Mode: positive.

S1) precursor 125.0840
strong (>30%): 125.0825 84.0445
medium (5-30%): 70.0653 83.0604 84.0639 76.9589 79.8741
Fragments with one fitting formula: 84.0445 C4H6NO+, 83.0604 C4H7N2+, 70.0653 C4H8N+. Observed at 1255 s.

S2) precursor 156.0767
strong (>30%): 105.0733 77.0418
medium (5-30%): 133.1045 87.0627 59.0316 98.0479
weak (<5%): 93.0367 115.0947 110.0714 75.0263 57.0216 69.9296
Ion formula probably C6H10N3O2+. This scan alone may not settle the call. Some main peaks are unassigned, so the spectrum may be mixed. Observed at 1254 s.

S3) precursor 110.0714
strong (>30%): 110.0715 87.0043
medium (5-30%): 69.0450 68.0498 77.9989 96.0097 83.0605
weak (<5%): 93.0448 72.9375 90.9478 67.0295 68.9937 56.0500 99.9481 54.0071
Ion formula probably C5H8N3+. Observed at 1265 s.

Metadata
Sample origin: Camellia sinensis
Acquired on: Thermo Q-Exactive Focus
Material: dark tea leaves
Time: 1 years storage
Factory: Shaanxi Xianyang Jing Wei Fu Tea Co. Ltd
Treatment: Fuzhuan brick tea
Dataset: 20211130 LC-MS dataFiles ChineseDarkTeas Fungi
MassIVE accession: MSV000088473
